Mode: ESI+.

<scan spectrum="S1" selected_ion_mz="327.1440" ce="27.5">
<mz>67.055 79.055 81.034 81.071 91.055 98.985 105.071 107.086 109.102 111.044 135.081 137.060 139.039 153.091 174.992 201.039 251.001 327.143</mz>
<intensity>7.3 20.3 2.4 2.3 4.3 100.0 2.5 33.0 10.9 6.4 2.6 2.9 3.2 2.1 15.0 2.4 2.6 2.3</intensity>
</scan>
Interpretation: Fragments with one fitting formula: 111.044 C6H7O2+, 109.102 C8H13+, 107.086 C8H11+.

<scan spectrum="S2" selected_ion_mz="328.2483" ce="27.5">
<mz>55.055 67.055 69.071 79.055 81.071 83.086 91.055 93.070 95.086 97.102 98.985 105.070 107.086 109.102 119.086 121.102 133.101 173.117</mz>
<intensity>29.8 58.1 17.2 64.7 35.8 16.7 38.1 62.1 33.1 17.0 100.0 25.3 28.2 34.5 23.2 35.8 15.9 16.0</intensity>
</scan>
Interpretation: Ion C18H34NO4+, likely [M+NH4]+ of C18H30O4; structure open.
Assigned peaks: 55.055 C4H7+; 67.055 C5H7+; 69.071 C5H9+; 79.055 C6H7+; 81.071 C6H9+; 83.086 C6H11+; 91.055 C7H7+; 93.070 C7H9+; 95.086 C7H11+; 97.102 C7H13+; 105.070 C8H9+; 107.086 C8H11+; 109.102 C8H13+; 119.086 C9H11+; 121.102 C9H13+; 133.101 C10H13+ (loss of C8H21NO4); 173.117 C9H17O3+ (loss of C9H17NO)

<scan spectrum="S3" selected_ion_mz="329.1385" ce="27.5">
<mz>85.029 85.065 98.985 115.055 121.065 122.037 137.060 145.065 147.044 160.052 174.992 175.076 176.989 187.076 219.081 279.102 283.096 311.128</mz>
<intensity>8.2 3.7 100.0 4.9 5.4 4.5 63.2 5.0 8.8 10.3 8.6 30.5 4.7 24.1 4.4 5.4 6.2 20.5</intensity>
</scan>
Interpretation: The ion is C19H21O5+.
Assigned peaks: 85.029 C4H5O2+; 115.055 C9H7+; 121.065 C8H9O+; 137.060 C8H9O2+ (loss of C11H12O3); 145.065 C10H9O+ (loss of C9H12O4); 147.044 C9H7O2+ (loss of C10H14O3); 160.052 C10H8O2+•; 175.076 C11H11O2+ (loss of C8H10O3); 187.076 C12H11O2+ (loss of C7H10O3); 219.081 C16H11O+ (loss of C3H10O4); 279.102 C18H15O3+ (loss of CH6O2); 283.096 C17H15O4+ (loss of C2H6O); 311.128 C19H19O4+ (loss of H2O)

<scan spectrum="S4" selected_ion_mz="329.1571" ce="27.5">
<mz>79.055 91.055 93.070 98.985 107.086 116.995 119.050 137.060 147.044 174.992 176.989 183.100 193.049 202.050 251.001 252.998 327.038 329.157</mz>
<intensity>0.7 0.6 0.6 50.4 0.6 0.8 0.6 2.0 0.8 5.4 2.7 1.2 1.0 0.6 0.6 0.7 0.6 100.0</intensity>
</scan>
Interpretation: Ranked ion formulas (unconfirmed): C14H26NaO7+ (65% of fragment height). Top candidate: [M+Na]+ of C14H26O7.

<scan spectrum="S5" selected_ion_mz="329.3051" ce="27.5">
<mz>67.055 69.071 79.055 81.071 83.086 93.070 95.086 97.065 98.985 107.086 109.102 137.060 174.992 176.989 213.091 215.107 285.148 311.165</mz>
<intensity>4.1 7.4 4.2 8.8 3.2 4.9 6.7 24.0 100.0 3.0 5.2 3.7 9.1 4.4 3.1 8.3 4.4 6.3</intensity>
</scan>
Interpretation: Ion C20H41O3+, likely [M+H]+ of C20H40O3; structure open. Much of the strong signal is not assigned to this ion.

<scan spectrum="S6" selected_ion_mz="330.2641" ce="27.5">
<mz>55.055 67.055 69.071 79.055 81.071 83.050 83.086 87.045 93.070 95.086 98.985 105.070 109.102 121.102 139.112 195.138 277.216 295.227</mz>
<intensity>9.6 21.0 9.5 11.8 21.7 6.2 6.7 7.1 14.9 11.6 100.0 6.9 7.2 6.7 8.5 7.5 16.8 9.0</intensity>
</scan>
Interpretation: The ion is C18H36NO4+.

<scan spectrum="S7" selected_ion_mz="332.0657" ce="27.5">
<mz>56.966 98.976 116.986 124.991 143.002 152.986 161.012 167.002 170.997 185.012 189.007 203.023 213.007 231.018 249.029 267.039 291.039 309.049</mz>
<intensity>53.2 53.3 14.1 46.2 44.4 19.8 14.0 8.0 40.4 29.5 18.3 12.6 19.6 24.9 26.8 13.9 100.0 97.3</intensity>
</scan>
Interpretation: Likely calcium adduct ion: CaC11H18NO8+.

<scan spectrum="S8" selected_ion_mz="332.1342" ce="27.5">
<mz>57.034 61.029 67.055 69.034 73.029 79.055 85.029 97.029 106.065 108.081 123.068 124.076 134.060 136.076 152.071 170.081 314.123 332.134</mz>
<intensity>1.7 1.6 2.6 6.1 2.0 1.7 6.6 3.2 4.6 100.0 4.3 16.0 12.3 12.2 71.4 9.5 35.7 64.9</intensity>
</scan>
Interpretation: [M+H]+ of C14H21NO8; a weak lead is Pyridoxine + O-Hex, Cc1ncc(COC2OC(CO)C(O)C(O)C2O)c(CO)c1O or something close to it. Class: Pyridines and derivatives.
Candidates for C14H21NO8 [M+H]+, with the chance of each: Pyridoxine + O-Hex, Cc1ncc(COC2OC(CO)C(O)C(O)C2O)c(CO)c1O (24%); Cc1ncc(COCC2OC(O)C(O)C(O)C2O)c(CO)c1O (6%); Cc1ncc(COC2(CO)OC(CO)C(O)C2O)c(CO)c1O (4%); not listed (66%)
Assigned peaks: 69.034 C4H5O+; 85.029 C4H5O2+; 106.065 C7H8N+; 108.081 C7H10N+; 124.076 C7H10NO+; 134.060 C8H8NO+ (loss of C6H14O7); 136.076 C8H10NO+ (loss of C6H12O7); 152.071 C8H10NO2+ (loss of C6H12O6); 170.081 C8H12NO3+ (loss of C6H10O5); 314.123 C14H20NO7+ (loss of H2O); 332.134 C14H22NO8+ (precursor)

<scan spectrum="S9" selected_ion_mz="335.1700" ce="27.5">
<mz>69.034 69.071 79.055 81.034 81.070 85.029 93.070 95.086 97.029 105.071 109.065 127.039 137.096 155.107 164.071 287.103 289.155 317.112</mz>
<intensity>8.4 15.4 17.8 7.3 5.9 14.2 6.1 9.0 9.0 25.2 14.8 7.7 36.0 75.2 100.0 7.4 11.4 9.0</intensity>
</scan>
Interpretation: Losses from the precursor: C6H12O6 to 155.107. Fragments with one fitting formula: 155.107 C9H15O2+, 137.096 C9H13O+, 127.039 C6H7O3+, 109.065 C7H9O+, 105.071 C8H9+, 97.029 C5H5O2+, 95.086 C7H11+, 93.070 C7H9+, 85.029 C4H5O2+, 81.070 C6H9+, 81.034 C5H5O+.

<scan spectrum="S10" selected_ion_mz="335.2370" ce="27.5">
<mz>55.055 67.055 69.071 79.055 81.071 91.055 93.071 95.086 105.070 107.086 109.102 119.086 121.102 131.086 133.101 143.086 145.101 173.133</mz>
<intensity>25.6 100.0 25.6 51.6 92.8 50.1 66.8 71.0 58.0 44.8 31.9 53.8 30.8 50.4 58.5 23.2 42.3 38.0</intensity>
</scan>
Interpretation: Fragments with one fitting formula: 173.133 C13H17+, 145.101 C11H13+, 143.086 C11H11+, 133.101 C10H13+, 131.086 C10H11+, 121.102 C9H13+, 119.086 C9H11+, 109.102 C8H13+, 107.086 C8H11+, 105.070 C8H9+, 95.086 C7H11+, 93.071 C7H9+, 91.055 C7H7+, 81.071 C6H9+, 79.055 C6H7+. Often a marker: 91.055 (benzyl or tropylium); isomers are possible.

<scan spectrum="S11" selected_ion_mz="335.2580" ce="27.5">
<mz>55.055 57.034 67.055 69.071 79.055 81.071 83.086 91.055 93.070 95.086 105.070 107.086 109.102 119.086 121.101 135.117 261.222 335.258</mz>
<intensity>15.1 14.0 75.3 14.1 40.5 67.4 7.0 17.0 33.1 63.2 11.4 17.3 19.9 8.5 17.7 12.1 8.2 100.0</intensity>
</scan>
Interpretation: A weak lead: MG 18:3, C21H36O4, [M+H-H2O]+.
Assigned peaks: 55.055 C4H7+; 57.034 C3H5O+; 67.055 C5H7+; 69.071 C5H9+; 79.055 C6H7+; 81.071 C6H9+; 83.086 C6H11+; 91.055 C7H7+; 93.070 C7H9+; 95.086 C7H11+; 105.070 C8H9+; 107.086 C8H11+; 109.102 C8H13+; 119.086 C9H11+; 121.101 C9H13+; 135.117 C10H15+; 261.222 C18H29O+ (loss of C3H6O2); 335.258 C21H35O3+ (precursor)

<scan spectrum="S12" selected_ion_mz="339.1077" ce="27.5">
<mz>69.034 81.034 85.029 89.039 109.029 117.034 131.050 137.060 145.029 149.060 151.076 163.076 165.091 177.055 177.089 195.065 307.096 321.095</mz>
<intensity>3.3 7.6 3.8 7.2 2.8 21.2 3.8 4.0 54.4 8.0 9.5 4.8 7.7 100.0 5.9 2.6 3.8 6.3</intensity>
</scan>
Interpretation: [M+H-H2O]+ of C16H20O9; a weak lead is HY-N2723, COc1cc(C=CC(=O)OCC2OC(O)C(O)C(O)C2O)ccc1O or something close to it. Class: Cinnamic acids and derivatives.
Candidates for C16H20O9 [M+H-H2O]+, with the chance of each: HY-N2723, COc1cc(C=CC(=O)OCC2OC(O)C(O)C(O)C2O)ccc1O (19%); Feruloyl Hexoside, COc1cc(C=CC(=O)OC2OC(CO)C(O)C(O)C2O)ccc1O (14%); not listed (67%)
Assigned peaks: 81.034 C5H5O+; 89.039 C7H5+; 117.034 C8H5O+; 137.060 C8H9O2+; 145.029 C9H5O2+ (loss of C7H14O6); 149.060 C9H9O2+ (loss of C7H10O6); 151.076 C9H11O2+ (loss of C7H8O6); 163.076 C10H11O2+ (loss of C6H8O6); 165.091 C10H13O2+ (loss of C6H6O6); 177.055 C10H9O3+ (loss of C6H10O5)

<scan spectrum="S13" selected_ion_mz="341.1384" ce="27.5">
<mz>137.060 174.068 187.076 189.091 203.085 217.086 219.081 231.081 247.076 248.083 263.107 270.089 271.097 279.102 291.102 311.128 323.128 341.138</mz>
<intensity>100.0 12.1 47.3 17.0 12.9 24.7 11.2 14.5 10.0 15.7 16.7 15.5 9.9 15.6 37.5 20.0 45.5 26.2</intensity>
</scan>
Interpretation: Likely pinoresinol, COc1cc(C2OCC3C(c4ccc(O)c(OC)c4)OCC23)ccc1O (C20H22O6, [M+H-H2O]+).
Candidates for C20H22O6 [M+H-H2O]+, with the chance of each: pinoresinol, COc1cc(C2OCC3C(c4ccc(O)c(OC)c4)OCC23)ccc1O (72%); COc1cc(C2c3cc(O)c(OC)cc3CC3C(O)OCC23)ccc1O (8%); COc1cc(C2c3cc(O)c(OC)cc3C(O)C3COCC23)ccc1O (7%); not listed (13%)
Assigned peaks: 137.060 C8H9O2+; 174.068 C11H10O2+•; 187.076 C12H11O2+ (loss of C8H10O3); 189.091 C12H13O2+ (loss of C8H8O3); 203.085 C16H11+ (loss of C4H10O5); 217.086 C13H13O3+ (loss of C7H8O2); 219.081 C16H11O+ (loss of C4H10O4); 231.081 C17H11O+ (loss of C3H10O4); 247.076 C17H11O2+ (loss of C3H10O3); 248.083 C17H12O2+•; 263.107 C18H15O2+ (loss of C2H6O3); 270.089 C16H14O4+•; 271.097 C16H15O4+ (loss of C4H6O); 279.102 C18H15O3+ (loss of C2H6O2); 291.102 C19H15O3+ (loss of CH6O2); 311.128 C19H19O4+ (loss of CH2O); 323.128 C20H19O4+ (loss of H2O); 341.138 C20H21O5+ (precursor)

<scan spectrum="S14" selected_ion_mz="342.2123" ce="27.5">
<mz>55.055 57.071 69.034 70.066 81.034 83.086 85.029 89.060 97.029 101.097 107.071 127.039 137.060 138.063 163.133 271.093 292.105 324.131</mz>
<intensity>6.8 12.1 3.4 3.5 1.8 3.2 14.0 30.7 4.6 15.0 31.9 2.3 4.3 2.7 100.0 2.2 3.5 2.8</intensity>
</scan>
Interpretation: Likely CCCCOCCOCCOC1OC(CO)C(O)C(O)C1O or a close isomer (C14H28O8, [M+NH4]+). Class: Organooxygen compounds.
Candidates for C14H28O8 [M+NH4]+, with the chance of each: CCCCOCCOCCOC1OC(CO)C(O)C(O)C1O (73%); not listed (27%)
Assigned peaks: 55.055 C4H7+; 57.071 C4H9+; 85.029 C4H5O2+; 89.060 C4H9O2+; 97.029 C5H5O2+; 101.097 C6H13O+; 107.071 C4H11O3+; 137.060 C8H9O2+; 163.133 C8H19O3+ (loss of C6H13NO5)

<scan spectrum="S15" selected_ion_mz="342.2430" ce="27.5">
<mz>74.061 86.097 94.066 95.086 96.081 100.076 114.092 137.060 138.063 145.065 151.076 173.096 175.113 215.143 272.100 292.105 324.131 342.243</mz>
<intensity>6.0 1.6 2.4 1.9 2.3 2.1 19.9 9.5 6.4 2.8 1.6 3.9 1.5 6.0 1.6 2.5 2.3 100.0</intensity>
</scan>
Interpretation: Ion C22H32NO2+, likely [M+H]+ of C22H31NO2; structure open.
Candidates for C22H31NO2 [M+H]+, with the chance of each: Desfesoterodine, CC(C)N(CCC(c1ccccc1)c1cc(CO)ccc1O)C(C)C (22%); Spirafine III, C=C1CC23CC(=O)C4C5(C)CCCC46C(C2CC1CC36)N(CCO)C5 (6%); not listed (72%)
Assigned peaks: 74.061 C3H8NO+; 86.097 C5H12N+; 94.066 C6H8N+; 95.086 C7H11+; 96.081 C6H10N+; 100.076 C5H10NO+; 114.092 C6H12NO+; 137.060 C8H9O2+; 145.065 C10H9O+ (loss of C12H23NO); 151.076 C9H11O2+ (loss of C13H21N); 173.096 C12H13O+ (loss of C10H19NO); 175.113 C12H15O+ (loss of C10H17NO); 215.143 C15H19O+ (loss of C7H13NO); 342.243 C22H32NO2+ (precursor)

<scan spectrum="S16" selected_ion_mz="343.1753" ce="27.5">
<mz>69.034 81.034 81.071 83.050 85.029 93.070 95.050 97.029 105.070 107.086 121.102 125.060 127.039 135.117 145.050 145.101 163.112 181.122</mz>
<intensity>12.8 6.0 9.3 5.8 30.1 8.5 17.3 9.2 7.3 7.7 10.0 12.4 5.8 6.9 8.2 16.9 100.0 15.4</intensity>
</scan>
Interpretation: Ion C17H27O7+, likely [M+H]+ of C17H26O7; structure open.
Candidates for C17H26O7 [M+H]+, with the chance of each: Jasmolone glucoside, CCC=CCC1=C(C)C(OC2OC(CO)C(O)C(O)C2O)CC1=O (13%); not listed (87%)
Assigned peaks: 69.034 C4H5O+; 81.034 C5H5O+; 81.071 C6H9+; 83.050 C5H7O+; 85.029 C4H5O2+; 93.070 C7H9+; 95.050 C6H7O+; 97.029 C5H5O2+; 105.070 C8H9+; 107.086 C8H11+; 121.102 C9H13+; 125.060 C7H9O2+; 127.039 C6H7O3+; 135.117 C10H15+; 145.050 C6H9O4+ (loss of C11H18O3); 145.101 C11H13+ (loss of C6H14O7); 163.112 C11H15O+ (loss of C6H12O6); 181.122 C11H17O2+ (loss of C6H10O5)

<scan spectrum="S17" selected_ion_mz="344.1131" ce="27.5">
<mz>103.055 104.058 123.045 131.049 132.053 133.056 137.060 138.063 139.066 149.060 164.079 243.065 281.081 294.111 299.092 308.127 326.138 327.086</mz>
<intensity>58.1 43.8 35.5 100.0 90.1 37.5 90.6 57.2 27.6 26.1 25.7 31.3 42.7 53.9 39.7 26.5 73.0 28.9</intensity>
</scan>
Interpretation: Ion formula probably C18H18NO6+.

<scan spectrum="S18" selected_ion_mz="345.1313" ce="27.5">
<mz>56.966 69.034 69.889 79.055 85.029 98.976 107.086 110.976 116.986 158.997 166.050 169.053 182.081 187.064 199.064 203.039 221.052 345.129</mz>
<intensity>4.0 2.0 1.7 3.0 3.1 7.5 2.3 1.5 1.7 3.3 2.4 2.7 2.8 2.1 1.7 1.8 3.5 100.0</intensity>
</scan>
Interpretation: Fragments with one fitting formula: 107.086 C8H11+, 85.029 C4H5O2+, 79.055 C6H7+, 69.034 C4H5O+.

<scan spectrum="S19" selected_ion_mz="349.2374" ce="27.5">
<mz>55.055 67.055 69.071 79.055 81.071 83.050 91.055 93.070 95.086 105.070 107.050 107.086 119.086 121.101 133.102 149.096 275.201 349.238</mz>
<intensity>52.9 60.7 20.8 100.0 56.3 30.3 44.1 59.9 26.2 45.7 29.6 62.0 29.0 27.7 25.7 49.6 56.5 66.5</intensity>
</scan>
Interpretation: A weak lead: MG 18:4;O, C21H34O5, [M+H-H2O]+.
Assigned peaks: 55.055 C4H7+; 67.055 C5H7+; 69.071 C5H9+; 79.055 C6H7+; 81.071 C6H9+; 83.050 C5H7O+; 91.055 C7H7+; 93.070 C7H9+; 95.086 C7H11+; 105.070 C8H9+; 107.050 C7H7O+; 107.086 C8H11+; 119.086 C9H11+; 121.101 C9H13+; 133.102 C10H13+; 149.096 C10H13O+; 275.201 C18H27O2+ (loss of C3H6O2); 349.238 C21H33O4+ (precursor)

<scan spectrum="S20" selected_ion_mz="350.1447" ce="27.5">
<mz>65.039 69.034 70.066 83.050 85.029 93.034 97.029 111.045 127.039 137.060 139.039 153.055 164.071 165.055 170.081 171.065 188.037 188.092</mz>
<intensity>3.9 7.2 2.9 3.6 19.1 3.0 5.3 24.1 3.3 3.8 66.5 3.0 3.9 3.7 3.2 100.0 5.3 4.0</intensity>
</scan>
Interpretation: [M+NH4]+ of C14H20O9; a weak lead is COc1ccc(O)c(OC2OC(CO)C(O)C(O)C2O)c1OC or something close to it. Class: Organooxygen compounds.
Candidates for C14H20O9 [M+NH4]+, with the chance of each: Koaburaside, COc1cc(OC2OC(CO)C(O)C(O)C2O)cc(OC)c1O (23%); Leonuriside A, COc1cc(O)cc(OC)c1OC1OC(CO)C(O)C(O)C1O (10%); COc1ccc(O)c(OC2OC(CO)C(O)C(O)C2O)c1OC (5%); not listed (62%)
Assigned peaks: 69.034 C4H5O+; 85.029 C4H5O2+; 97.029 C5H5O2+; 111.045 C6H7O2+; 139.039 C7H7O3+; 171.065 C8H11O4+ (loss of C6H13NO5); 188.092 C8H14NO4+ (loss of C6H10O5)

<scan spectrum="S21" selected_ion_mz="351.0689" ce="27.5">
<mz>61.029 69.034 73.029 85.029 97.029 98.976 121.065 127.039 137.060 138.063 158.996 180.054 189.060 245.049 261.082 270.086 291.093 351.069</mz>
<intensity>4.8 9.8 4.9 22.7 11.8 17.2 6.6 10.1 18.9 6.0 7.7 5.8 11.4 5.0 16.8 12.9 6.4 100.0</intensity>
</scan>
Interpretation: Fragments with one fitting formula: 137.060 C8H9O2+, 127.039 C6H7O3+, 121.065 C8H9O+, 97.029 C5H5O2+.

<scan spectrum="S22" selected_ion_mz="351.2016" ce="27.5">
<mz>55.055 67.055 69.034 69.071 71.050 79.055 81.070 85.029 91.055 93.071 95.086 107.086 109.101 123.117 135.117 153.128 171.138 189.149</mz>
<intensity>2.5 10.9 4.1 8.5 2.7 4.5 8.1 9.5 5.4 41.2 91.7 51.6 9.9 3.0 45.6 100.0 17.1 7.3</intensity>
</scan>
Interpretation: Ion C16H31O8+, likely [M+H]+ of C16H30O8; structure open.
Assigned peaks: 67.055 C5H7+; 69.034 C4H5O+; 69.071 C5H9+; 79.055 C6H7+; 81.070 C6H9+; 85.029 C4H5O2+; 91.055 C7H7+; 93.071 C7H9+; 95.086 C7H11+; 107.086 C8H11+; 109.101 C8H13+; 135.117 C10H15+; 153.128 C10H17O+ (loss of C6H14O7); 171.138 C10H19O2+ (loss of C6H12O6); 189.149 C10H21O3+ (loss of C6H10O5)

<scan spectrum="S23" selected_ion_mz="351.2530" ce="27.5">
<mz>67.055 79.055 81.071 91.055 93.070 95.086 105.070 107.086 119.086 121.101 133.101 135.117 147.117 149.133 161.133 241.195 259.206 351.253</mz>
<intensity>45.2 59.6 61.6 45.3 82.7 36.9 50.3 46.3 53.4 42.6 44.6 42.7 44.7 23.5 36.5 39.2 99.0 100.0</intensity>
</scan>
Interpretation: Ion C21H35O4+, likely [M+H]+ of C21H34O4; structure open.
Assigned peaks: 67.055 C5H7+; 79.055 C6H7+; 81.071 C6H9+; 91.055 C7H7+; 93.070 C7H9+; 95.086 C7H11+; 105.070 C8H9+; 107.086 C8H11+; 119.086 C9H11+; 121.101 C9H13+; 133.101 C10H13+; 135.117 C10H15+; 147.117 C11H15+; 149.133 C11H17+; 161.133 C12H17+ (loss of C9H18O4); 241.195 C18H25+ (loss of C3H10O4); 259.206 C18H27O+ (loss of C3H8O3); 351.253 C21H35O4+ (precursor)

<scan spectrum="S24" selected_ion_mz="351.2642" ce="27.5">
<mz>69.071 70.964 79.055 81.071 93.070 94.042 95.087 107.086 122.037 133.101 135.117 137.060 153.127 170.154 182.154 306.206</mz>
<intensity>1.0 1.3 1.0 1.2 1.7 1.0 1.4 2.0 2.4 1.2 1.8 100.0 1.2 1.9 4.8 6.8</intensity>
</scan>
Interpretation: Ion formula probably C20H35N2O3+.
Candidates for C20H31NO3 [M+NH4]+, with the chance of each: N-[(4-hydroxy-3-methoxyphenyl)methyl]dodec-9-enamide, CCC=CCCCCCCCC(=O)NCc1ccc(O)c(OC)c1 (14%); N-[(4-ethoxy-3-methoxyphenyl)methyl]-8-methylnon-6-enamide, CCOc1ccc(CNC(=O)CCCCC=CC(C)C)cc1OC (10%); not listed (76%)
Assigned peaks: 137.060 C8H9O2+; 182.154 C11H20NO+ (loss of C9H15NO2)

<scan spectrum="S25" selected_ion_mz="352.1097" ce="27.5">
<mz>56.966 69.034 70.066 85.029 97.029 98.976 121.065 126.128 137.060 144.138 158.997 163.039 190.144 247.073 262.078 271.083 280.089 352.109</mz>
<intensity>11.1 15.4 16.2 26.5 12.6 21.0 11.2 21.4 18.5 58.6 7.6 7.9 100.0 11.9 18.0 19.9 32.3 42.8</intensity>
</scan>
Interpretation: Fragments with one fitting formula: 144.138 C8H18NO+, 126.128 C8H16N+, 121.065 C8H9O+, 97.029 C5H5O2+, 85.029 C4H5O2+.

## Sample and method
Organism listed for the study: Forsythia viridissima
Mass spectrometer: Q Exactive
Study: Reference metabolome of Forsythia viridissima, several tissues, redundant spectra removed
